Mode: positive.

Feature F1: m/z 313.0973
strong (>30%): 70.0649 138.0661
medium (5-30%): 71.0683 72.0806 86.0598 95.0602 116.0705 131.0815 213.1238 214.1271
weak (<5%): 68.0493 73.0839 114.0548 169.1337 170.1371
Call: Low-mass fragments fit 138.0661 C6H8N3O+, 131.0815 C5H11N2O2+, 116.0705 C5H10NO2+, 95.0602 C5H7N2+, 86.0598 C4H8NO+, 72.0806 C4H10N+, 70.0649 C4H8N+. Formula candidates: C12H17N4O4S+, score 0.33. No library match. Elutes at 109 s.

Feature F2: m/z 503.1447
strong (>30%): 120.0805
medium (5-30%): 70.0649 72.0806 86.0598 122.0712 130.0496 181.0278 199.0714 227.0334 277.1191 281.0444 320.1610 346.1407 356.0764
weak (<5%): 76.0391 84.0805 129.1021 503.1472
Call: Low-mass fragments fit 130.0496 C5H8NO3+, 122.0712 C6H8N3+, 120.0805 C8H10N+, 86.0598 C4H8NO+, 72.0806 C4H10N+, 70.0649 C4H8N+. Formula candidates: C19H27N4O10S+, score 0.24. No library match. Elutes at 110 s.

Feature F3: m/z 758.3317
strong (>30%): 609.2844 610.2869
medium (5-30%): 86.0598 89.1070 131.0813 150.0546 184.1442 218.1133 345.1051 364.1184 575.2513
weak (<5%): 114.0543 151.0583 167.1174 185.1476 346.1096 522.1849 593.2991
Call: Low-mass fragments fit 131.0813 C5H11N2O2+, 89.1070 C4H13N2+, 86.0598 C4H8NO+. Formula: undetermined. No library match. Elutes at 111 s.

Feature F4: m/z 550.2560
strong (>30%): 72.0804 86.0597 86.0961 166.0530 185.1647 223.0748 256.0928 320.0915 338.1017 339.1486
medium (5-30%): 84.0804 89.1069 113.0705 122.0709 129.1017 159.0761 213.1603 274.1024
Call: Low-mass fragments fit 159.0761 C6H11N2O3+, 122.0709 C6H8N3+, 113.0705 C5H9N2O+, 89.1069 C4H13N2+, 86.0961 C5H12N+, 86.0597 C4H8NO+, 84.0804 C5H10N+, 72.0804 C4H10N+. Formula candidates: C30H36N3O7+, score 0.22. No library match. Elutes at 112 s.

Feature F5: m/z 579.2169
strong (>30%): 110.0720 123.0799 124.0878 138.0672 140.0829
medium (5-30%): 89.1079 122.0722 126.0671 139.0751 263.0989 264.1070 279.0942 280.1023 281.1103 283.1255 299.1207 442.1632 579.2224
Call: Low-mass fragments fit 89.1079 C4H13N2+. Formula: undetermined. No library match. Elutes at 112 s.

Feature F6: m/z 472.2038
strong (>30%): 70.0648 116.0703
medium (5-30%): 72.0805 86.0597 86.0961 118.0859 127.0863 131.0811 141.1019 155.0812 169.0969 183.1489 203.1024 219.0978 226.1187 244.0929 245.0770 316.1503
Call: Low-mass fragments fit 131.0811 C5H11N2O2+, 118.0859 C5H12NO2+, 116.0703 C5H10NO2+, 86.0961 C5H12N+, 86.0597 C4H8NO+, 72.0805 C4H10N+, 70.0648 C4H8N+. Formula: undetermined. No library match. Elutes at 113 s.

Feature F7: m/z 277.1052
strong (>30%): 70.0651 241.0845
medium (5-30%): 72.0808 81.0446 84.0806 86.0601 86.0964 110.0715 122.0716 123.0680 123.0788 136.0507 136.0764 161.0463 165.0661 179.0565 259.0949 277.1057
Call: Precursor loses H2O to 259.0949, 2 H2O to 241.0845. Low-mass fragments fit 136.0764 C8H10NO+, 122.0716 C6H8N3+, 110.0715 C5H8N3+, 86.0964 C5H12N+, 86.0601 C4H8NO+, 84.0806 C5H10N+, 81.0446 C4H5N2+, 72.0808 C4H10N+, 70.0651 C4H8N+. Formula: undetermined. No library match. Elutes at 113 s.

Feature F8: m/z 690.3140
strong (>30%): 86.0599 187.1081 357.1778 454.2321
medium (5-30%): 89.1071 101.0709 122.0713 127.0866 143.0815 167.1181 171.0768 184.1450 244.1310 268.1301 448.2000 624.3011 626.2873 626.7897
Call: Low-mass fragments fit 171.0768 C7H11N2O3+, 167.1181 C9H15N2O+, 143.0815 C6H11N2O2+, 127.0866 C6H11N2O+, 122.0713 C6H8N3+, 101.0709 C4H9N2O+, 89.1071 C4H13N2+, 86.0599 C4H8NO+. Formula: undetermined. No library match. Elutes at 114 s.

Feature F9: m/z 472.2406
strong (>30%): 70.0650 [C4H8N+] 72.0807 [C4H10N+]
medium (5-30%): 84.0807 [C5H10N+] 86.0600 [C4H8NO+] 86.0963 [C5H12N+] 115.0866 [C5H11N2O+] 116.0706 [C5H10NO2+] 122.0714 [C6H8N3+] 127.0866 [C6H11N2O+] 129.1024 [C6H13N2O+] 131.0815 [C5H11N2O2+] 141.1025 [C7H13N2O+] 155.0817 [C7H11N2O2+] 169.0976 [C8H13N2O2+] 219.0982 [C8H15N2O5+] 226.1198 [C12H18O4+•] 245.1146 316.1519
Call: Ion C20H34N5O8+, likely [M+H]+ of C20H33N5O8; structure open. A better scan would help confirm this. Elutes at 114 s.

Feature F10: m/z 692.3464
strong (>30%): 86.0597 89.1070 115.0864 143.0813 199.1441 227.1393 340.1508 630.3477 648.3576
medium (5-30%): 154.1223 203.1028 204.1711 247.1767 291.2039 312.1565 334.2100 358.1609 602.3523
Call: Precursor loses CO2 to 648.3576. Low-mass fragments fit 143.0813 C6H11N2O2+, 115.0864 C5H11N2O+, 89.1070 C4H13N2+, 86.0597 C4H8NO+. Formula: undetermined. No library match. Elutes at 115 s.

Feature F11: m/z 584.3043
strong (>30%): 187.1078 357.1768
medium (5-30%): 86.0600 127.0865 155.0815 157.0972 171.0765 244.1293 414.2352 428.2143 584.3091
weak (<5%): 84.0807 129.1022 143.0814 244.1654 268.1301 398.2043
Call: Low-mass fragments fit 171.0765 C7H11N2O3+, 157.0972 C7H13N2O2+, 155.0815 C7H11N2O2+, 127.0865 C6H11N2O+, 86.0600 C4H8NO+. Formula: undetermined. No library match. Elutes at 115 s.

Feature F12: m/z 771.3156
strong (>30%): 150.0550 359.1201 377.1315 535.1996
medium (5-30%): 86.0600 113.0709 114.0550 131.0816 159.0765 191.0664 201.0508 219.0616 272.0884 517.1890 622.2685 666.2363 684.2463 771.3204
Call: Low-mass fragments fit 159.0765 C6H11N2O3+, 131.0816 C5H11N2O2+, 114.0550 C5H8NO2+, 113.0709 C5H9N2O+, 86.0600 C4H8NO+. Formula: undetermined. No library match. Elutes at 116 s.

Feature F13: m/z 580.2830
strong (>30%): 86.0963 [C5H12N+] 110.0713 [C5H8N3+] 123.0791 [C6H9N3+•] 124.0868 [C6H10N3+] 126.0663 [C5H8N3O+] 138.0664 [C6H8N3O+] 140.0818 [C6H10N3O+]
medium (5-30%): 111.0747 125.0904 126.0551 [C6H8NO2+] 138.0549 [C7H8NO2+] 139.0737 [C6H9N3O+•] 141.0853 264.1020 [C17H14NO2+] 270.1461 279.0926 280.0970 [C17H14NO3+] 281.1054 [C17H15NO3+•]
Call: Ion C23H42N5O12+, likely [M+H]+ of C23H41N5O12; structure open. A better scan would help confirm this. Elutes at 116 s.

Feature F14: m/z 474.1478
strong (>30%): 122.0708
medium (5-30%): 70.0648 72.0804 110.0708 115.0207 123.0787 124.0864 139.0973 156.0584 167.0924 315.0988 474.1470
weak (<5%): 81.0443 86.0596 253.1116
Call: Low-mass fragments fit 139.0973 C6H11N4+, 124.0864 C6H10N3+, 122.0708 C6H8N3+, 110.0708 C5H8N3+, 72.0804 C4H10N+, 70.0648 C4H8N+. Formula: undetermined. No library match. Elutes at 116 s.

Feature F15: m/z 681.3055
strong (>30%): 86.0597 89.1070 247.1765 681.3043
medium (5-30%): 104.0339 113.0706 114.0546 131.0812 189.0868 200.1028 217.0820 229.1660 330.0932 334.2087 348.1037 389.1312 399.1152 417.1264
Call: Low-mass fragments fit 131.0812 C5H11N2O2+, 114.0546 C5H8NO2+, 113.0706 C5H9N2O+, 104.0339 C3H6NO3+, 89.1070 C4H13N2+, 86.0597 C4H8NO+. Formula candidates: C25H45N8O14+, score 0.13. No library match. Elutes at 116 s.

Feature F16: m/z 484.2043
strong (>30%): 70.0649 [C4H8N+] 84.0441 [C4H6NO+] 101.0707 [C4H9N2O+] 116.0704 [C5H10NO2+] 227.1029 [C10H15N2O4+] 241.0821 [C10H13N2O5+]
medium (5-30%): 72.0805 [C4H10N+] 84.0805 [C5H10N+] 86.0597 [C4H8NO+] 122.0711 [C6H8N3+] 129.0656 [C5H9N2O2+] 195.0764 [C9H11N2O3+] 213.0870 [C9H13N2O4+] 223.0715 [C10H11N2O4+] 226.1188 [C10H16N3O3+] 240.0986 [C10H14N3O4+] 258.1081 [C10H16N3O5+] 369.1414 [C15H21N4O7+]
Call: Ion C20H30N5O9+, likely [M+H]+ of C20H29N5O9; structure open. Elutes at 117 s.
Structure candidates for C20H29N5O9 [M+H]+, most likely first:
NC(=O)CCC(NC(=O)C(CCC(=O)O)NC(=O)C1CCC(=O)N1)C(=O)N1CCCC1C(=O)O (in silico): 0.12
none of these: 0.88

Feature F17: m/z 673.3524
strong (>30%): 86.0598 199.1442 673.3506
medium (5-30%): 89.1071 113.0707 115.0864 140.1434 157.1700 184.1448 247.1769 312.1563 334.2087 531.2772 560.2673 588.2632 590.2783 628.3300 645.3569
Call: Precursor loses CO to 645.3569, CH3NO to 628.3300. Low-mass fragments fit 157.1700 C9H21N2+, 140.1434 C9H18N+, 115.0864 C5H11N2O+, 113.0707 C5H9N2O+, 89.1071 C4H13N2+, 86.0598 C4H8NO+. Formula candidates: C27H53N4O15+, score 0.18; C28H57N4O10S2+, score 0.12. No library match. Elutes at 117 s.

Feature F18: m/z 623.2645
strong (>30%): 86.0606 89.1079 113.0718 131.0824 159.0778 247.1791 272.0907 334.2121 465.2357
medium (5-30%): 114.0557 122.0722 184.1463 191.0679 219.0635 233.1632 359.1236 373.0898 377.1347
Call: Low-mass fragments fit 114.0557 C5H8NO2+, 89.1079 C4H13N2+, 86.0606 C4H8NO+. Formula: undetermined. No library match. Elutes at 117 s.

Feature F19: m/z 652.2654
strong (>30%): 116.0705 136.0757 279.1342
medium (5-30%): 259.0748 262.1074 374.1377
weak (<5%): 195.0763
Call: Low-mass fragments fit 136.0757 C8H10NO+, 116.0705 C5H10NO2+. Formula: undetermined. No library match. Elutes at 118 s.

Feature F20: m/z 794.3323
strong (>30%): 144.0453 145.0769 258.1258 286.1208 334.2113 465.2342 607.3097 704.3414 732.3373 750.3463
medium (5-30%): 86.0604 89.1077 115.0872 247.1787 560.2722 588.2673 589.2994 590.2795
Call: Low-mass fragments fit 115.0872 C5H11N2O+, 89.1077 C4H13N2+, 86.0604 C4H8NO+. Formula: undetermined. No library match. Elutes at 118 s.

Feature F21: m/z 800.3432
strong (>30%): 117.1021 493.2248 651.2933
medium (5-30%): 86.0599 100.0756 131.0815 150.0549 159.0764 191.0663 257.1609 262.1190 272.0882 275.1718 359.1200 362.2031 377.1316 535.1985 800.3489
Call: Low-mass fragments fit 159.0764 C6H11N2O3+, 131.0815 C5H11N2O2+, 117.1021 C5H13N2O+, 100.0756 C5H10NO+, 86.0599 C4H8NO+. Formula: undetermined. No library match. Elutes at 119 s.

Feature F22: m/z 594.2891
strong (>30%): 86.0606 [C4H8NO+] 183.0782 187.1094 280.1323 323.1752 [C20H23N2O2+] 351.1703 [C21H23N2O3+] 408.1931 [C23H26N3O4+]
medium (5-30%): 84.0812 [C5H10N+] 88.0762 [C4H10NO+] 89.1079 [C4H13N2+] 110.0721 [C5H8N3+] 124.0879 127.0873 [C6H11N2O+] 155.0827 252.1372 [C15H16N4+•] 281.1101 [C8H17N4O7+] 314.0903 594.2972
Call: Ion C26H40N7O9+, likely [M+H]+ of C26H39N7O9; structure open. Elutes at 120 s.

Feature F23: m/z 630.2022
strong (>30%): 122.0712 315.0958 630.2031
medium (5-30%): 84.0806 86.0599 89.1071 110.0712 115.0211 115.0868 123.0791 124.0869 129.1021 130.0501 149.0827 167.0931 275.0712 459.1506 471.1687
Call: Low-mass fragments fit 167.0931 C7H11N4O+, 130.0501 C5H8NO3+, 129.1021 C6H13N2O+, 124.0869 C6H10N3+, 122.0712 C6H8N3+, 115.0868 C5H11N2O+, 110.0712 C5H8N3+, 89.1071 C4H13N2+, 86.0599 C4H8NO+, 84.0806 C5H10N+. Formula: undetermined. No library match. Elutes at 120 s.

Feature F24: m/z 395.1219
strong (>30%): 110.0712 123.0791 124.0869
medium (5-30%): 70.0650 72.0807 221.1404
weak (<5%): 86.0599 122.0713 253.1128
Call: Low-mass fragments fit 124.0869 C6H10N3+, 110.0712 C5H8N3+, 72.0807 C4H10N+, 70.0650 C4H8N+. Formula candidates: C17H23N4O3S2+, score 0.09. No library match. Elutes at 121 s.

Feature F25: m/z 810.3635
strong (>30%): 454.2303 624.2991
medium (5-30%): 127.0865 [C6H11N2O+] 155.0813 [C7H11N2O2+] 171.0765 [C7H11N2O3+] 187.1078 [C8H15N2O3+] 244.1298 268.1298 284.1249 357.1774 381.1783 438.1995 511.2520 810.3630 [C34H52N9O14+ (precursor)]
weak (<5%): 143.0814 [C6H11N2O2+] 325.1513 341.1463
Call: Ion C34H52N9O14+, likely [M+H]+ of C34H51N9O14; structure open. Elutes at 122 s.
Structure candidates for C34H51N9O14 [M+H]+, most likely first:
CC(NC(=O)C1CCCN1C(=O)CNC(=O)C1CC(O)CN1C(=O)C1CCCN1C(=O)CNC(=O)C1CC(O)CN1C(=O)C(CCC(=O)O)NC(=O)CN)C(=O)O (in silico): 0.14
none of these: 0.86

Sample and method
Organism: Burkholderia
MS platform: Orbitrap ID-X
Study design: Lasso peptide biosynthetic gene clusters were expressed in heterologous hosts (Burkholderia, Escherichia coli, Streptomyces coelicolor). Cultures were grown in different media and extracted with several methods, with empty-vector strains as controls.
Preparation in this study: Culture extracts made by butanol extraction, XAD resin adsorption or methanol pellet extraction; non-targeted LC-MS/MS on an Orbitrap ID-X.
Run details: method: Orbitrap ID-X LC-MS/MS; extract: XAD resin
Title: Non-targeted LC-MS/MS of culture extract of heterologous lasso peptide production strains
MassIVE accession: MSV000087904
